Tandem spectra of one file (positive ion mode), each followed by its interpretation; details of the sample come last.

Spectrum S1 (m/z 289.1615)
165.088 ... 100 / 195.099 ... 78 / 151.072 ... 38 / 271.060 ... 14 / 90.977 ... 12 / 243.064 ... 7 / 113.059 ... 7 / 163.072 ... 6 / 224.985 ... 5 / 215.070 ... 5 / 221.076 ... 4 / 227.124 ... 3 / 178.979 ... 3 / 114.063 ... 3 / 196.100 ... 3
Tentative composition C10H21N6O4+. This scan alone may not settle the call. tR 2.3 min.

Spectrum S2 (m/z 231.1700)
172.096 ... 100 C8H14NO3+ (loss of C3H9N) / 87.044 ... 88 C4H7O2+ / 203.069 ... 75 / 185.081 ... 49 / 175.075 ... 40 / 57.070 ... 29 C4H9+ / 125.060 ... 28 C7H9O2+ / 111.044 ... 27 C6H7O2+ / 209.040 ... 26 / 121.028 ... 23 C7H5O2+ / 186.084 ... 22 / 213.127 ... 21 / 56.965 ... 19 / 102.055 ... 18 C4H8NO2+ / 191.069 ... 17 / 203.003 ... 15 / 167.950 ... 13 / 69.070 ... 11 C5H9+ / 130.086 ... 11 C6H12NO2+ / 83.049 ... 11 C5H7O+ / 86.060 ... 11 C4H8NO+ / 95.085 ... 11 C7H11+ / 109.029 ... 10 C6H5O2+ / 213.091 ... 9 / 185.096 ... 9 / 81.070 ... 8 C6H9+ / 95.049 ... 8 C6H7O+ / 93.070 ... 8 C7H9+ / 133.065 ... 8 / 141.054 ... 8 / 176.022 ... 8 / 139.075 ... 8 C8H11O2+ (loss of C3H12N2O) / 160.051 ... 8 / 131.085 ... 8 C10H11+ / 86.096 ... 8 C5H12N+ / 171.116 ... 8
Tentative composition C11H23N2O3+. tR 2.1 min.

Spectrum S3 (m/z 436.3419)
149.023 ... 100 C8H5O3+ / 255.086 ... 16 / 129.054 ... 8 C6H9O3+ / 71.085 ... 8 C5H11+ / 217.037 ... 8 / 410.053 ... 7 / 341.126 ... 7 / 50.014 ... 5
Composition C26H46NO4+; not identified further. This scan alone may not settle the call. tR 2.3 min.
Structure candidates for C26H42O4 [M+NH4]+, most likely first: 0.21 Diisononyl phthalate, CC(C)CCCCCCOC(=O)c1ccccc1C(=O)OCCCCCCC(C)C; 0.05 Dinonyl phthalate, CCCCCCCCCOC(=O)c1ccccc1C(=O)OCCCCCCCCC; 0.03 Octyl decyl phthalate, CCCCCCCCCCOC(=O)c1ccccc1C(=O)OCCCCCCCC; 0.71 not listed

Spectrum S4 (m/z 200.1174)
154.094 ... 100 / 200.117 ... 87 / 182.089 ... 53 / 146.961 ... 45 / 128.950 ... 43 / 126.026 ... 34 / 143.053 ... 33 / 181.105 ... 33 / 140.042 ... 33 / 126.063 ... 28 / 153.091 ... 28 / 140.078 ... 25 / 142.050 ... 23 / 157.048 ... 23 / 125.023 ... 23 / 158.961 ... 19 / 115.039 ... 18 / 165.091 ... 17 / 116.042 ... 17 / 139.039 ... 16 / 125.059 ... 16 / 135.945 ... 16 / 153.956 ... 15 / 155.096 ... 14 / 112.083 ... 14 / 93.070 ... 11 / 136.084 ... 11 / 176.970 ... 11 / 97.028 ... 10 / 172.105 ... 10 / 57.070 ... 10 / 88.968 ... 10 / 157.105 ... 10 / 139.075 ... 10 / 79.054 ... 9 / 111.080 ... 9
Fragments with one fitting formula: 142.050 C6H8NO3+, 139.075 C8H11O2+, 93.070 C7H9+, 79.054 C6H7+, 57.070 C4H9+. tR 2.2 min.

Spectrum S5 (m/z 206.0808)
118.065 ... 100 C8H8N+ (loss of C3H4O3) / 144.044 ... 30 C9H6NO+ (loss of C2H6O2) / 206.081 ... 19 C11H12NO3+ precursor / 160.075 ... 17 C10H10NO+ (loss of CH2O2) / 188.034 ... 15 / 188.070 ... 13 C11H10NO2+ (loss of H2O) / 158.060 ... 9 C10H8NO+ (loss of CH4O2) / 61.029 ... 7 C2H5O2+ / 135.044 ... 6 C8H7O2+ (loss of C3H5NO) / 146.060 ... 5 C9H8NO+ (loss of C2H4O2) / 142.028 ... 4 / 119.068 ... 4 / 163.075 ... 3 / 56.965 ... 3
Tentatively 1-(3-indolyl)-2R,3-dihydroxypropan-1-one, O=C(c1c[nH]c2ccccc12)C(O)CO (C11H11NO3, [M+H]+). tR 2.3 min.
Structure candidates for C11H11NO3 [M+H]+, most likely first: 0.68 1-(3-indolyl)-2R,3-dihydroxypropan-1-one, O=C(c1c[nH]c2ccccc12)C(O)CO; 0.32 not listed

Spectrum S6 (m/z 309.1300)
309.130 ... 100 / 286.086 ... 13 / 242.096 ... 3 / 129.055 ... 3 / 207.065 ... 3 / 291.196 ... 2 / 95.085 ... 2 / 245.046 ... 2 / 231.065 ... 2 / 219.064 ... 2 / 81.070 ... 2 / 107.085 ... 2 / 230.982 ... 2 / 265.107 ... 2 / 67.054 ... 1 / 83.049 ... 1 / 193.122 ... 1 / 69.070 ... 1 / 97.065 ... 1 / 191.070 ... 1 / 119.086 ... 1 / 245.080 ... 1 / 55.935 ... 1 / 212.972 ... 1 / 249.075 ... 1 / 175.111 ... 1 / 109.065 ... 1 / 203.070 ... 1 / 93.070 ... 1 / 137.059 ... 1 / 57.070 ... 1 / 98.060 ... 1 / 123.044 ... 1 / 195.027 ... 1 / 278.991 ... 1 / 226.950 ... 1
Composition C14H22NaO6+; not identified further. This scan alone may not settle the call. tR 2.2 min.

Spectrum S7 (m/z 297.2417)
237.107 ... 100 / 205.080 ... 98 / 173.054 ... 81 / 249.107 ... 67 / 81.070 ... 61 C6H9+ / 71.085 ... 51 C5H11+ / 95.085 ... 51 C7H11+ / 279.231 ... 42 C18H31O2+ (loss of H2O) / 109.101 ... 37 C8H13+ / 67.054 ... 34 C5H7+ / 99.080 ... 33 C6H11O+ / 69.070 ... 29 C5H9+ / 235.091 ... 27 / 147.116 ... 24 C11H15+ / 252.068 ... 24 / 83.085 ... 23 C6H11+ / 121.101 ... 22 / 135.117 ... 22 C10H15+ / 232.928 ... 22 / 123.117 ... 20 C9H15+ / 97.101 ... 19 C7H13+ / 125.096 ... 18 C8H13O+ / 93.070 ... 17 C7H9+ / 107.085 ... 17 C8H11+ / 261.220 ... 15 C18H29O+ (loss of 2 H2O) / 57.070 ... 15 C4H9+ / 183.138 ... 15 C11H19O2+ / 250.938 ... 14 / 79.054 ... 14 C6H7+ / 243.210 ... 11 C18H27+ (loss of 3 H2O) / 121.028 ... 11 / 55.054 ... 11 C4H7+ / 153.127 ... 10 C10H17O+ / 149.133 ... 10 C11H17+ / 256.263 ... 10 / 163.148 ... 10 C12H19+
Composition C18H33O3+; not identified further. tR 2.1 min.

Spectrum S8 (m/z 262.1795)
262.180 ... 100 C16H24NO2+ precursor / 124.039 ... 11 C6H6NO2+ / 216.018 ... 10 / 81.070 ... 6 C6H9+ / 95.085 ... 5 C7H11+ / 151.073 ... 5 / 166.086 ... 4 C9H12NO2+ (loss of C7H12) / 109.101 ... 3 C8H13+ / 245.225 ... 3 / 138.055 ... 3 C7H8NO2+ / 198.008 ... 3 / 147.117 ... 3 C11H15+ / 221.076 ... 3 / 217.086 ... 3 / 177.091 ... 3 C11H13O2+ (loss of C5H11N) / 90.977 ... 3 / 206.089 ... 3 / 120.080 ... 3 C8H10N+ / 105.070 ... 2 C8H9+ / 67.054 ... 2 C5H7+ / 192.102 ... 2 C11H14NO2+ (loss of C5H10) / 245.081 ... 2 / 178.095 ... 2 / 116.070 ... 2 C5H10NO2+ / 97.101 ... 2 C7H13+ / 219.064 ... 2 / 133.101 ... 2 C10H13+ / 181.083 ... 2 / 119.086 ... 2 C9H11+ / 165.090 ... 2 C10H13O2+ (loss of C6H11N) / 161.132 ... 2 C12H17+ / 95.049 ... 2 C6H7O+ / 217.050 ... 2 / 93.070 ... 2 C7H9+ / 218.089 ... 2 / 205.086 ... 2
Composition C16H24NO2+; not identified further. This scan alone may not settle the call. tR 2.3 min.

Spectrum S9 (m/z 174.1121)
86.096 ... 100 C5H12N+ (loss of C3H4O3) / 128.107 ... 51 C7H14NO+ (loss of CH2O2) / 109.101 ... 22 / 132.102 ... 19 C6H14NO2+ (loss of C2H2O) / 67.054 ... 19 C5H7+ / 110.104 ... 5 / 83.085 ... 5 C6H11+ (loss of C2H5NO3) / 146.060 ... 5 / 81.070 ... 5 C6H9+ (loss of C2H7NO3) / 69.070 ... 4 / 111.080 ... 4 / 119.085 ... 4 / 150.014 ... 4 / 130.065 ... 3 / 57.070 ... 3
Tentatively N-acetyl-l-leucine, CC(=O)NC(CC(C)C)C(=O)O or a related isomer (C8H15NO3, [M+H]+). Class: Carboxylic acids and derivatives. tR 2.3 min.
Structure candidates for C8H15NO3 [M+H]+, most likely first: 0.61 N-acetyl-l-leucine, CC(=O)NC(CC(C)C)C(=O)O; 0.06 N-Acetyl-allo-isoleucine, CCC(C)C(NC(C)=O)C(=O)O; 0.06 N-acetyl-d-norleucine, CCCCC(NC(C)=O)C(=O)O; 0.27 not listed

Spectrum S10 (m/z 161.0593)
161.060 ... 100 C10H9O2+ precursor / 105.070 ... 79 C8H9+ (loss of C2O2) / 133.065 ... 61 C9H9O+ (loss of CO) / 138.034 ... 38 / 137.987 ... 21 / 138.986 ... 14 / 91.054 ... 13 C7H7+ (loss of C3H2O2) / 84.960 ... 10 / 119.049 ... 10 C8H7O+ (loss of C2H2O) / 119.085 ... 8 / 79.054 ... 7 C6H7+ (loss of C4H2O2) / 117.069 ... 7 C9H9+ (loss of CO2) / 115.054 ... 7 C9H7+ (loss of CH2O2) / 120.081 ... 7 / 133.101 ... 6 / 118.065 ... 6 / 114.971 ... 5 / 56.965 ... 5 / 69.070 ... 5 / 115.970 ... 5 / 120.044 ... 5 / 55.018 ... 5 C3H3O+ / 103.054 ... 5 C8H7+ (loss of C2H2O2) / 106.073 ... 4 / 86.096 ... 4 / 134.068 ... 4 / 134.060 ... 4 / 100.076 ... 4 / 114.091 ... 3 / 144.044 ... 3 / 143.086 ... 3 / 69.033 ... 3 / 113.964 ... 3 / 72.081 ... 3 / 145.052 ... 3 / 55.055 ... 3
Composition C10H9O2+; not identified further. This scan alone may not settle the call. tR 2.2 min.

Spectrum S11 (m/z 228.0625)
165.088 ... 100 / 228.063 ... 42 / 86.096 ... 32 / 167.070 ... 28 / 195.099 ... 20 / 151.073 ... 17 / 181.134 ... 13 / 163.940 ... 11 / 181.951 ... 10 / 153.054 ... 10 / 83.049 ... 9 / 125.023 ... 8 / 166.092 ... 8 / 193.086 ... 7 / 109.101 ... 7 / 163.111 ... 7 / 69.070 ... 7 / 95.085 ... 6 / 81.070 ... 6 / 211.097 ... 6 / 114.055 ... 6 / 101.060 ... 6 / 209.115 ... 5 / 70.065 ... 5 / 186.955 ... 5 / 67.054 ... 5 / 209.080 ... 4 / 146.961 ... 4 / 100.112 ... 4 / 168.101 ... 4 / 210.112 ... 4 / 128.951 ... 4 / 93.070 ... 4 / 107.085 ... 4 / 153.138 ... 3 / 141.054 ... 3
Tentative composition C11H11NNaO3+. This ion alone may not settle the call. Much of the strong signal is not assigned to this ion. tR 2.4 min.

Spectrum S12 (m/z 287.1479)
113.059 ... 100 C6H9O2+ / 165.054 ... 23 / 69.033 ... 7 C4H5O+ / 232.108 ... 4 / 114.063 ... 4 / 231.101 ... 3 / 121.028 ... 3 / 139.039 ... 3
Tentatively C=C(C)C(=O)OCCOCCOCCOC(=O)C(=C)C (C14H22O6, [M+H]+). tR 2.1 min.
Structure candidates for C14H22O6 [M+H]+, most likely first: 0.68 C=C(C)C(=O)OCCOCCOCCOC(=O)C(=C)C; 0.32 not listed

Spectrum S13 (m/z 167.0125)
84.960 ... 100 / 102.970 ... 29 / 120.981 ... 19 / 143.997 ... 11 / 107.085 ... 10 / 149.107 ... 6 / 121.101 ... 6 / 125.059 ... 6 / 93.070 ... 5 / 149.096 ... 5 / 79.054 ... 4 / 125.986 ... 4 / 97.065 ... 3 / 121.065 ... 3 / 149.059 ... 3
Likely inorganic or metal-containing ion. tR 2.2 min.

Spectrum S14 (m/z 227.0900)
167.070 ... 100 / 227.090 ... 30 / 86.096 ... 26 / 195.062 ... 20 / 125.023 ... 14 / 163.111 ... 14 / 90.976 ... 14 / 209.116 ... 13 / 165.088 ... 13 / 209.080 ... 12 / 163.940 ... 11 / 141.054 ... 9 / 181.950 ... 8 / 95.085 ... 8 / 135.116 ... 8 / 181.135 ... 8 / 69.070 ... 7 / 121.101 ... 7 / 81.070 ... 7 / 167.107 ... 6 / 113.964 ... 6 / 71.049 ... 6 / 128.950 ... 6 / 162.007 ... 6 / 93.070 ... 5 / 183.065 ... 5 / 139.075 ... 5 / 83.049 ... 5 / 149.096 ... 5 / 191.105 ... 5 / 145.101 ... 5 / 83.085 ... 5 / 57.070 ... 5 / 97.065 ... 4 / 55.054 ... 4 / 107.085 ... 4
Precursor loses H2O to 209.080, C2H4O2 to 167.070. Fragments with one fitting formula: 167.107 C10H15O2+, 167.070 C9H11O3+, 141.054 C7H9O3+, 139.075 C8H11O2+, 125.023 C6H5O3+, 95.085 C7H11+, 93.070 C7H9+, 81.070 C6H9+, 71.049 C4H7O+, 69.070 C5H9+. tR 2.1 min.

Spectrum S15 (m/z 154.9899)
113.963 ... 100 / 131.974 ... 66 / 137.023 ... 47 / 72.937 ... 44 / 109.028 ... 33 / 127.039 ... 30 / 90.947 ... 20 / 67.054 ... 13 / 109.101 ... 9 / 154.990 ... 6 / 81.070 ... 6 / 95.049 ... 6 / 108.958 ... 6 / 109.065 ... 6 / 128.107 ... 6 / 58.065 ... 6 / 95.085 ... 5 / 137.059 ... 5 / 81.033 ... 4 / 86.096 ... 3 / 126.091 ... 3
Reads as iron adduct ion (FeC4H7N2O+). tR 2.2 min.

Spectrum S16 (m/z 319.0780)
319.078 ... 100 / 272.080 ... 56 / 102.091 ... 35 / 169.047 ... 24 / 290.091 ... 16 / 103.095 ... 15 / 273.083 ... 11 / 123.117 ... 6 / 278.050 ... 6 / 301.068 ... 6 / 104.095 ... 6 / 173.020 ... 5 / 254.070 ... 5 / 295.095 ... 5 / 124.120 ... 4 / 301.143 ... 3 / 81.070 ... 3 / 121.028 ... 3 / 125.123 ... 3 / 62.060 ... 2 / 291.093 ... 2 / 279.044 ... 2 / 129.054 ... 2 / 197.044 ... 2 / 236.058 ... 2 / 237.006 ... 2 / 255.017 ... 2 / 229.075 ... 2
Tentative composition C14H16NaO7+. The call may need more than this one scan. tR 2.2 min.

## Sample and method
Source: Alternaria
Instrument: Q Exactive
Sample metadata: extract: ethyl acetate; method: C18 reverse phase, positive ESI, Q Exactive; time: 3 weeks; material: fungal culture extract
Project: Chemical and Genetic Fungal Diversity
MassIVE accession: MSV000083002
